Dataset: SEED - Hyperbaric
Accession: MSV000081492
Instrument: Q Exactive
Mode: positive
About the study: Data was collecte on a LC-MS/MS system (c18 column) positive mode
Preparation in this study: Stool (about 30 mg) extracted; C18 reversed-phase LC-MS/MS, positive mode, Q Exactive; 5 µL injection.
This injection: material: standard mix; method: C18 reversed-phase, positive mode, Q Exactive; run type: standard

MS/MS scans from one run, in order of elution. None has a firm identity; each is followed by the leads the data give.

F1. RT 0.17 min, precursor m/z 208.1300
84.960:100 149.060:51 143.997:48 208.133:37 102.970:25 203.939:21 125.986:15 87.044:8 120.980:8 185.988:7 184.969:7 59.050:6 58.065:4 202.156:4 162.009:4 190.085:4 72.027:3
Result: Formula: undetermined. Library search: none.

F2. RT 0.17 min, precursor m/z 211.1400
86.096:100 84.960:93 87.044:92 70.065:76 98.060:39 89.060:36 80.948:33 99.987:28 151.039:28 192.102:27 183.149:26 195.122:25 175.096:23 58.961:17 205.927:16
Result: Formula: undetermined. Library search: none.

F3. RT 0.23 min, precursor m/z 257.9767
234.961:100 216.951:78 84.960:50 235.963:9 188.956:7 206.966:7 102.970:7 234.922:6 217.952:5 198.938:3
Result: Likely inorganic or metal-containing ion. (p = 0.80)

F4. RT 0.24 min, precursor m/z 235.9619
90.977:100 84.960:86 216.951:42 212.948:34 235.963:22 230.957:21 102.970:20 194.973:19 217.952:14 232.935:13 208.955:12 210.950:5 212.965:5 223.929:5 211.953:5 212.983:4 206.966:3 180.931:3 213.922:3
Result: Likely inorganic or metal-containing ion. (p = 0.80)

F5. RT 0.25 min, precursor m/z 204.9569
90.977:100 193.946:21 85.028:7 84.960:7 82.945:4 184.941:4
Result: Likely inorganic or metal-containing ion. (p = 0.80)

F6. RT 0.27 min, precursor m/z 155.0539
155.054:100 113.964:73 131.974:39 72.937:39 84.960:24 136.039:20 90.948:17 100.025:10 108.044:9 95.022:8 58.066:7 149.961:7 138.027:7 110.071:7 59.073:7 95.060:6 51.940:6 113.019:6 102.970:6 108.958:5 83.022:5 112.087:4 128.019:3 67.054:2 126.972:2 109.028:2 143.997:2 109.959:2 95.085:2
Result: Likely inorganic or metal-containing ion. (p = 0.80)

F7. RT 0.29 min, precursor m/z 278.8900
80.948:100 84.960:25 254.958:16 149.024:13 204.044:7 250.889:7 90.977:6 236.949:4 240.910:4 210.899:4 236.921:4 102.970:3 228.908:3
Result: Likely inorganic or metal-containing ion. (p = 0.80)

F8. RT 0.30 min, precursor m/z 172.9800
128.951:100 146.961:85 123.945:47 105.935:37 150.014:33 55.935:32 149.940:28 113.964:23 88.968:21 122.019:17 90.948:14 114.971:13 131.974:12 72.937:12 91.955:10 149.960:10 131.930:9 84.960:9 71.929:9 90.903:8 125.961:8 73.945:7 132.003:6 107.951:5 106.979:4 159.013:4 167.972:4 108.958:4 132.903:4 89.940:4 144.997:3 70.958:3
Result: Likely inorganic or metal-containing ion. (p = 0.80)

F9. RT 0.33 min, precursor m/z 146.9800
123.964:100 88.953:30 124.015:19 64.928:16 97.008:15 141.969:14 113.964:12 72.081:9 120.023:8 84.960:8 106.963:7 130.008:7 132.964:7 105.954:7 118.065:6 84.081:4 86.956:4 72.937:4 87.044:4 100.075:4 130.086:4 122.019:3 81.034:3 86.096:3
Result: Formula: undetermined. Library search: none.

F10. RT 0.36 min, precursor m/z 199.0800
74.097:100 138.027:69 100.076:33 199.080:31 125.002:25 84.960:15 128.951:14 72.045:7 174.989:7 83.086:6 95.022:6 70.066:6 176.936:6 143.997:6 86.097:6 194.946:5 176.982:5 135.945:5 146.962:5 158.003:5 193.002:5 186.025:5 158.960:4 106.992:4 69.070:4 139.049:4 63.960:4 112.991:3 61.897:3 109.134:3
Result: Formula: undetermined. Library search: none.

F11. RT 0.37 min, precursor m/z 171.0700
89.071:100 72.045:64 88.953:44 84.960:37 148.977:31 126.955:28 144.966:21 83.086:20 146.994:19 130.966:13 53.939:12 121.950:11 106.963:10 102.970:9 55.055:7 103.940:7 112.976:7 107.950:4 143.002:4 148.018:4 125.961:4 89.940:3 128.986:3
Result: Formula: undetermined. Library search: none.

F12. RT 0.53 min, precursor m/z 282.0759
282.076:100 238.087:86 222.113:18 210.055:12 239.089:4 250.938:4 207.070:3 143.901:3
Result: Precursor loses CO2 to 238.087. Tentative formulas, best first: C16H12NO4+, score 0.73. Assuming C16H12NO4+: main product ions: 238.087 C15H12NO2+, 210.055 C13H8NO2+. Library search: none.

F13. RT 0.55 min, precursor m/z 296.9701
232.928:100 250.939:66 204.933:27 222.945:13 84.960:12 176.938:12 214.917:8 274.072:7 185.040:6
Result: Likely inorganic or metal-containing ion. (p = 0.80)

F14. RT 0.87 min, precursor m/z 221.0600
221.059:100[C10H10ClN4+ precursor] 186.090:40[C10H10N4+•] 90.977:16 185.082:14[C10H9N4+] 108.068:3 187.094:2 107.060:2
Result: Likely formula C10H9ClN4 ([M+H]+, ion C10H10ClN4+). (p = 0.87).
Chance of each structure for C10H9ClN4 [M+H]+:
- 7% 4-N-(6-chloropyridazin-3-yl)benzene-1,4-diamine, Nc1ccc(Nc2ccc(Cl)nn2)cc1
- 6% Nc1ccc(Nc2nccc(Cl)n2)cc1 (in silico)
- 6% 4-N-(5-chloropyrimidin-2-yl)benzene-1,4-diamine, Nc1ccc(Nc2ncc(Cl)cn2)cc1
- 81% other

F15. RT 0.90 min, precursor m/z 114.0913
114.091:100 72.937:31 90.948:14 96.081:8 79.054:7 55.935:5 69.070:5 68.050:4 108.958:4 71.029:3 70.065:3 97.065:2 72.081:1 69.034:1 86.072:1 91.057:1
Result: Likely formula C6H11NO ([M+H]+, ion C6H12NO+).

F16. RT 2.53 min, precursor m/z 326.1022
268.060:100[C15H10NO4+] 326.102:84[C18H16NO5+ precursor] 89.060:11 155.168:6 266.233:5 85.118:4 90.122:4
Result: Best ion formula, uncertain: C18H16NO5+. (p = 0.51)
